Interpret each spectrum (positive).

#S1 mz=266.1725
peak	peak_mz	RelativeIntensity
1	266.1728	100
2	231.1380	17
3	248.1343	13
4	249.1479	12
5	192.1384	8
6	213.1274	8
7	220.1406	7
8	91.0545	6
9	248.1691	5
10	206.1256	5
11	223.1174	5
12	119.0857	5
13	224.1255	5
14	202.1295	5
Ion formula C13H25NNaO3+; adduct and structure open. This ion alone may not settle the call. Elutes at 7.4 min.

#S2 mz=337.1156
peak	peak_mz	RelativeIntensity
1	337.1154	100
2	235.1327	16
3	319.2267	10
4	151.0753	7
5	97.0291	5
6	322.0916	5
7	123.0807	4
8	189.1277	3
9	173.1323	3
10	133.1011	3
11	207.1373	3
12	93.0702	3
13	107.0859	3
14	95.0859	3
C17H18N2NaO4+; most likely C17H18N2O4 as [M+Na]+. No structure assigned. This ion alone may not settle the call. Confidence 0.89. Elutes at 7.4 min.
Peaks: 337.1154 precursor | 235.1327 C15H18NNa+• | 189.1277 C13H17O+ | 173.1323 C13H17+ | 151.0753 C9H11O2+ | 133.1011 C10H13+ | 123.0807 C8H11O+ | 107.0859 C8H11+ | 97.0291 C5H5O2+ | 95.0859 C7H11+ | 93.0702 C7H9+

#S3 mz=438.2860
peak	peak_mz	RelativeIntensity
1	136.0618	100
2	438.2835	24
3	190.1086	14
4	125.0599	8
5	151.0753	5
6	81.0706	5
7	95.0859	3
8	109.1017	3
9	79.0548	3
Ion formula probably C25H36N5O2+. Confidence 0.81. Elutes at 7.4 min.
Chance of each structure for C25H35N5O2 [M+H]+: C=C1CCCC2C1(C)CCC(=O)C2(C)CCC1(C)CCn2cnc3ncnc(c32)N1OC 0.14 | something else 0.86
Peaks: 438.2835 precursor | 190.1086 C9H12N5+ | 151.0753 C9H11O2+ | 136.0618 C5H6N5+ | 125.0599 C7H9O2+ | 81.0706 C6H9+

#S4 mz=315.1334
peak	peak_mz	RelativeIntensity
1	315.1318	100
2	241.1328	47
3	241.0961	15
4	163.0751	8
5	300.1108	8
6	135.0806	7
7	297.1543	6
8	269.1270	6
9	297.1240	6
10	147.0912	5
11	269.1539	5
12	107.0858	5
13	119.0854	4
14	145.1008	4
Mass differences fit H2O to 297.1240, C2H2O3 to 241.1328. Small ions: 135.0806 C9H11O+, 119.0854 C9H11+, 107.0858 C8H11+. Elutes at 7.5 min.

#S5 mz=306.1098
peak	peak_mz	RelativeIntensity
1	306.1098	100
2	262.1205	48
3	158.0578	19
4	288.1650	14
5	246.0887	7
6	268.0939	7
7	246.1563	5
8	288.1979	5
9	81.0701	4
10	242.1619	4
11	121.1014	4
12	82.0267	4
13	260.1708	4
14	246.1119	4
C17H17NNaO3+; most likely C17H17NO3 as [M+Na]+. No structure assigned. Confidence 0.78. Elutes at 7.6 min.
Peaks: 306.1098 precursor | 262.1205 C16H17NNaO+ (loss of CO2) | 246.0887 C15H13NNaO+ (loss of C2H4O2) | 158.0578 C8H9NNaO+ | 121.1014 C9H13+ | 82.0267 C2H5NNaO+ | 81.0701 C6H9+

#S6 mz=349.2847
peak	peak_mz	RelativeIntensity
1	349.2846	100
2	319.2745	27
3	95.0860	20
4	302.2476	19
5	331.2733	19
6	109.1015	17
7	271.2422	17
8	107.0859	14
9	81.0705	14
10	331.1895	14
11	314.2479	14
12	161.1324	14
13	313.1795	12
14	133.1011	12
C21H37N2O2+; most likely C21H36N2O2 as [M+H]+. No structure assigned. Confidence 0.78. Elutes at 7.6 min.
Peaks: 349.2846 precursor | 319.2745 C20H35N2O+ (loss of CH2O) | 314.2479 C21H32NO+ (loss of H2O + NH3) | 302.2476 C20H32NO+ (loss of CH5NO) | 271.2422 C20H31+ (loss of CH6N2O2) | 161.1324 C12H17+ | 133.1011 C10H13+ | 109.1015 C8H13+ | 107.0859 C8H11+ | 95.0860 C7H11+ | 81.0705 C6H9+

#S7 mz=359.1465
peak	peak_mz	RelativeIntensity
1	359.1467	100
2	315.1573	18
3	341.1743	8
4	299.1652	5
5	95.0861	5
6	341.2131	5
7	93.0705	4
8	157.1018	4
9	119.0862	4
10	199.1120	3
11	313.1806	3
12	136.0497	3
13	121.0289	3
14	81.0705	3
Ion formula probably C18H24NaO6+. Confidence 0.87. Elutes at 7.6 min.
Peaks: 359.1467 precursor | 315.1573 C17H24NaO4+ (loss of CO2) | 199.1120 C14H15O+ | 157.1018 C12H13+ | 121.0289 C7H5O2+ | 119.0862 C9H11+ | 95.0861 C7H11+ | 93.0705 C7H9+ | 81.0705 C6H9+

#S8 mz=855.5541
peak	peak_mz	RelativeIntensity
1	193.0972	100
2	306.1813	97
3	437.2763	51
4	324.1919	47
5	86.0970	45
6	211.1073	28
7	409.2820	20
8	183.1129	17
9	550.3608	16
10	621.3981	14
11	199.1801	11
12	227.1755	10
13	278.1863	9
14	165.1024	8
Small ions: 165.1024 C9H13N2O+, 86.0970 C5H12N+. Often a marker: 86.0970 (leucine or isoleucine immonium); isomers are possible. Elutes at 7.6 min.

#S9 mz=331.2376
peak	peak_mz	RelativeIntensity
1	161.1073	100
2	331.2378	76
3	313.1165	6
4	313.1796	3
Ion formula probably C20H31N2O2+. Confidence 0.54. Elutes at 7.7 min.
Peaks: 331.2378 precursor | 161.1073 C10H13N2+

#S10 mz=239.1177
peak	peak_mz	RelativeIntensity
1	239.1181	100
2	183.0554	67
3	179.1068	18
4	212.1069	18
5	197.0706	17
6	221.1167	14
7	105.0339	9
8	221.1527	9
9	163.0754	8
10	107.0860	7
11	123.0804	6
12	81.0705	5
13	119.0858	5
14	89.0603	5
Ion formula probably C15H15N2O+. Confidence 0.87. Elutes at 7.7 min.
Peaks: 239.1181 precursor | 212.1069 C14H14NO+ (loss of HCN) | 197.0706 C12H9N2O+ (loss of C3H6) | 183.0554 C11H7N2O+ (loss of C4H8) | 123.0804 C8H11O+ | 119.0858 C9H11+ | 107.0860 C8H11+ | 105.0339 C7H5O+ | 81.0705 C6H9+

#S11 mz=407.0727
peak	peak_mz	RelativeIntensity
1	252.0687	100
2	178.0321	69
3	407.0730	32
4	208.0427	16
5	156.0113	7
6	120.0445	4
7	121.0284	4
Tentative formulas, best first: C18H19N2O5S2+, score 0.55. The first would be C18H18N2O5S2 as [M+H]+. Assuming C18H19N2O5S2+: peaks explained: 252.0687 C12H14NO3S+, 208.0427 C10H10NO2S+, 178.0321 C9H8NOS+, 156.0113 C6H6NO2S+, 120.0445 C7H6NO+. Elutes at 7.7 min.

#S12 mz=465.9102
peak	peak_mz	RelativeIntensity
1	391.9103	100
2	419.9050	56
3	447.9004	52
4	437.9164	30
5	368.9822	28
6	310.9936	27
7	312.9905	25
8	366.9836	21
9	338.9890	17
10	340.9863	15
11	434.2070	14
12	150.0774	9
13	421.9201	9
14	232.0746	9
Mass differences fit H2O to 447.9004, CO to 437.9164, CH2O2 to 419.9050, C2H2O3 to 391.9103. Small ions: 150.0774 C6H8N5+. Elutes at 7.8 min.

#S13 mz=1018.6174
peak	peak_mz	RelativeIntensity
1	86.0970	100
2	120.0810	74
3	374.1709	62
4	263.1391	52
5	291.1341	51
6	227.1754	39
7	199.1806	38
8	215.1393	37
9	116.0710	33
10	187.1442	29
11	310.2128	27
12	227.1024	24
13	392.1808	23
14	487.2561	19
Small ions: 120.0810 C8H10N+, 116.0710 C5H10NO2+, 86.0970 C5H12N+. Often a marker: 120.0810 (phenylalanine immonium), 86.0970 (leucine or isoleucine immonium); isomers are possible. Elutes at 7.9 min.

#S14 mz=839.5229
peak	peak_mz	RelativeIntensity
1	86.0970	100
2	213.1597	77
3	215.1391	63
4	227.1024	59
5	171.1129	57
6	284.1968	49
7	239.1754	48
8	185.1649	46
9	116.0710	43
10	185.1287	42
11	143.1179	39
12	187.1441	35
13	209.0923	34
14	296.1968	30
Small ions: 171.1129 C8H15N2O2+, 143.1179 C7H15N2O+, 116.0710 C5H10NO2+, 86.0970 C5H12N+. Often a marker: 86.0970 (leucine or isoleucine immonium); isomers are possible. Elutes at 7.9 min.

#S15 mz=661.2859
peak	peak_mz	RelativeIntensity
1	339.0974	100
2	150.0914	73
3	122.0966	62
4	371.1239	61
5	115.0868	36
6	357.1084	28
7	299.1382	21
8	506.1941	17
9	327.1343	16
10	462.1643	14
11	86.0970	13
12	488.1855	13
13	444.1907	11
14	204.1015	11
Small ions: 150.0914 C9H12NO+, 122.0966 C8H12N+, 115.0868 C5H11N2O+, 86.0970 C5H12N+. Tentative formulas, best first: C35H41N4O9+, score 0.26. Elutes at 7.9 min.

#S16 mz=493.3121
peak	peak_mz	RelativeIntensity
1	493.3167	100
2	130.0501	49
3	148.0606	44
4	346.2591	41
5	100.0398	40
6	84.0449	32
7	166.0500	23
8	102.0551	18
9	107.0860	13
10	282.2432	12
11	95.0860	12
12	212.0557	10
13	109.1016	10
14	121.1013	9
Small ions: 148.0606 C5H10NO4+, 130.0501 C5H8NO3+, 121.1013 C9H13+, 109.1016 C8H13+, 107.0860 C8H11+, 102.0551 C4H8NO2+, 100.0398 C4H6NO2+, 95.0860 C7H11+, 84.0449 C4H6NO+. Often a marker: 84.0449 (glutamate or glutamine fragment); isomers are possible. Elutes at 8.0 min.

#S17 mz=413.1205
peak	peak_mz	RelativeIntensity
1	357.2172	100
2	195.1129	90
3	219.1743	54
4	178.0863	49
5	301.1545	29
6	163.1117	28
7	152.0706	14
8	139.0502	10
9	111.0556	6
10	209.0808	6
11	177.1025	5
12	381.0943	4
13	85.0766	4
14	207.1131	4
Small ions: 163.1117 C11H15O+, 152.0706 C8H10NO2+, 139.0502 C6H7N2O2+, 111.0556 C5H7N2O+. Elutes at 8.0 min.

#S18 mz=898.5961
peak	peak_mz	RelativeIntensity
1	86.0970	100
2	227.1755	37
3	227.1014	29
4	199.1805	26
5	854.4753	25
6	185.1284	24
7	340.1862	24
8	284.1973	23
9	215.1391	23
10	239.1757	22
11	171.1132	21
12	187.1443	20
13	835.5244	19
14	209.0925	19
Small ions: 171.1132 C8H15N2O2+, 86.0970 C5H12N+. Often a marker: 86.0970 (leucine or isoleucine immonium); isomers are possible. Elutes at 8.1 min.

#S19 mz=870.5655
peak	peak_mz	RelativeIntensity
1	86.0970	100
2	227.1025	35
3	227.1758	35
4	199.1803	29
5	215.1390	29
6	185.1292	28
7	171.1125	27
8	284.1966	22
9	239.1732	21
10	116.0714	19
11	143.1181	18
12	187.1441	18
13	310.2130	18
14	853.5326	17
Small ions: 143.1181 C7H15N2O+, 116.0714 C5H10NO2+, 86.0970 C5H12N+. Often a marker: 86.0970 (leucine or isoleucine immonium); isomers are possible. Elutes at 8.2 min.

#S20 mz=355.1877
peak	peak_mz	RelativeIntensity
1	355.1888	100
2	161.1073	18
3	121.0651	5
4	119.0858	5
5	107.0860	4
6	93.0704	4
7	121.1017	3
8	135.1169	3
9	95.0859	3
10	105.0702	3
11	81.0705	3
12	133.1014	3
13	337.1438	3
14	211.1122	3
Ion formula probably C20H28NaO4+. Confidence 0.58. Elutes at 8.2 min.
Peaks: 355.1888 precursor | 211.1122 C15H15O+ | 135.1169 C10H15+ | 133.1014 C10H13+ | 121.1017 C9H13+ | 121.0651 C8H9O+ | 119.0858 C9H11+ | 107.0860 C8H11+ | 105.0702 C8H9+ | 95.0859 C7H11+ | 93.0704 C7H9+ | 81.0705 C6H9+

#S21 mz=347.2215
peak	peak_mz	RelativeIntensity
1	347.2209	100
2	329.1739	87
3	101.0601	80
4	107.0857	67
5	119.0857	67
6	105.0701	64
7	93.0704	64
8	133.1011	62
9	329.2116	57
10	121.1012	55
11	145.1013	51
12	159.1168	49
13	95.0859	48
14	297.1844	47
C21H31O4+; most likely C21H30O4 as [M+H]+. No structure assigned. Confidence 0.77. Elutes at 8.3 min.
Peaks: 347.2209 precursor | 329.2116 C21H29O3+ (loss of H2O) | 159.1168 C12H15+ | 145.1013 C11H13+ | 133.1011 C10H13+ | 121.1012 C9H13+ | 119.0857 C9H11+ | 107.0857 C8H11+ | 105.0701 C8H9+ | 101.0601 C5H9O2+ | 95.0859 C7H11+ | 93.0704 C7H9+

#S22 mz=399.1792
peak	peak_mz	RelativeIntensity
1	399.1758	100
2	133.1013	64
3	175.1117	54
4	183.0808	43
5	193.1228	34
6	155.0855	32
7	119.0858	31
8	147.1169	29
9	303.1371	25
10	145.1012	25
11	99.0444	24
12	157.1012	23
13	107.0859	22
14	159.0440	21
Small ions: 157.1012 C12H13+, 155.0855 C12H11+, 147.1169 C11H15+, 145.1012 C11H13+, 133.1013 C10H13+, 119.0858 C9H11+, 107.0859 C8H11+, 99.0444 C5H7O2+. Tentative formulas, best first: C15H31N2O8S+, score 0.13. Elutes at 8.8 min.

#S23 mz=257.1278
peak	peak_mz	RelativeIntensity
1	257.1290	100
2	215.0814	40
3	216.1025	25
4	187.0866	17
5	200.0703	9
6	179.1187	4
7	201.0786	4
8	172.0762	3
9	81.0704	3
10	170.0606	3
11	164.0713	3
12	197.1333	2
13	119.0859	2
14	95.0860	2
Ion formula probably C15H17N2O2+. Confidence 0.87. Elutes at 8.8 min.
Peaks: 257.1290 precursor | 216.1025 C13H14NO2+ (loss of C2H3N) | 215.0814 C12H11N2O2+ (loss of C3H6) | 200.0703 C12H10NO2+ (loss of C3H7N) | 187.0866 C11H11N2O+ (loss of C4H6O) | 172.0762 C11H10NO+ (loss of C4H7NO) | 170.0606 C11H8NO+ (loss of C4H9NO) | 164.0713 C9H10NO2+ (loss of C6H7N) | 119.0859 C9H11+ | 95.0860 C7H11+ | 81.0704 C6H9+

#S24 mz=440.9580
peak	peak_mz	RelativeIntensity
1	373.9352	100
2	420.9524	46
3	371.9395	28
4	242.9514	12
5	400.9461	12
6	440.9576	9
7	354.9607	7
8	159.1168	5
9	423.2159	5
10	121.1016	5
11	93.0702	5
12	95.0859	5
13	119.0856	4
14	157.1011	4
Mass differences fit HF to 420.9524. Small ions: 159.1168 C12H15+. Elutes at 8.8 min.

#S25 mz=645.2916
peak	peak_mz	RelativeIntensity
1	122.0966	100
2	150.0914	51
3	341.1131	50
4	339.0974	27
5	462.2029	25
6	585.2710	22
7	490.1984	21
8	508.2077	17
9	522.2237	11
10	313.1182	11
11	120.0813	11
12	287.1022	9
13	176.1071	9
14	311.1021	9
Ion formula probably C35H41N4O8+. Confidence 0.51. Elutes at 8.9 min.
Peaks: 585.2710 C33H37N4O6+ (loss of C2H4O2) | 522.2237 C28H32N3O7+ | 508.2077 C27H30N3O7+ | 490.1984 C27H28N3O6+ | 462.2029 C26H28N3O5+ | 341.1131 C18H17N2O5+ | 339.0974 C18H15N2O5+ | 313.1182 C17H17N2O4+ | 176.1071 C11H14NO+ | 150.0914 C9H12NO+ | 122.0966 C8H12N+ | 120.0813 C8H10N+

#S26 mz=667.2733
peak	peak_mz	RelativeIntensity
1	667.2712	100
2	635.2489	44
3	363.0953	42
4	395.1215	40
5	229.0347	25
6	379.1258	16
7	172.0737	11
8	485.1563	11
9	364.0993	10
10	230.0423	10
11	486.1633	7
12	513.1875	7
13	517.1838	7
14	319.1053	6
Mass differences fit CH4O to 635.2489. Elutes at 8.9 min.

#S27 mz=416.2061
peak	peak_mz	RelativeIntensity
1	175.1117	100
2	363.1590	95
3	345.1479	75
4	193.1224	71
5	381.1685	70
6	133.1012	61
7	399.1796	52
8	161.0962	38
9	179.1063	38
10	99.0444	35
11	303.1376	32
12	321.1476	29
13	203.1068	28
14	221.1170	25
C23H30NO6+; most likely C23H26O6 as [M+NH4]+. No structure assigned. Confidence 0.84. Elutes at 8.9 min.
Peaks: 363.1590 C23H23O4+ (loss of 2 H2O + NH3) | 303.1376 C21H19O2+ | 221.1170 C13H17O3+ | 203.1068 C13H15O2+ | 193.1224 C12H17O2+ | 179.1063 C11H15O2+ | 175.1117 C12H15O+ | 161.0962 C11H13O+ | 133.1012 C10H13+ | 99.0444 C5H7O2+

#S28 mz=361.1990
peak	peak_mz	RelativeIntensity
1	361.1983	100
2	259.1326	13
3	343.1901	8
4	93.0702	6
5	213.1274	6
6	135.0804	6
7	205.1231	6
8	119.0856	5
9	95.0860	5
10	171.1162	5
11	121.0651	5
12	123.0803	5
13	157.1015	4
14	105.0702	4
Mass differences fit H2O to 343.1901. Small ions: 157.1015 C12H13+, 135.0804 C9H11O+, 123.0803 C8H11O+, 121.0651 C8H9O+, 119.0856 C9H11+, 105.0702 C8H9+, 95.0860 C7H11+, 93.0702 C7H9+. Elutes at 8.9 min.

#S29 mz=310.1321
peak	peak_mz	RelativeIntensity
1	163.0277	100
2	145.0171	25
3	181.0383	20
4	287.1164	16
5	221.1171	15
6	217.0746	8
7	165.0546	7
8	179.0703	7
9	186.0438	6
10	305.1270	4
Reads as metal adduct ion. Confidence 0.66. Elutes at 9.1 min.

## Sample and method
Source given for the study: environmental samples
Acquired on: Q Exactive
Preparation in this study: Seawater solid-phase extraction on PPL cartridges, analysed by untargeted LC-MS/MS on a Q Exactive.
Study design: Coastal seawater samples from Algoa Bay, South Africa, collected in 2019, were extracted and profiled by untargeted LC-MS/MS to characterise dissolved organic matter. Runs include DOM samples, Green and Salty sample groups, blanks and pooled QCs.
Extract: PPL solid-phase extraction
Material: coastal sea water DOM
Data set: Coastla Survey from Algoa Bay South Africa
Tags: DOM, South Africa, Algoa Bay, Environmental Metabolomics, NTS
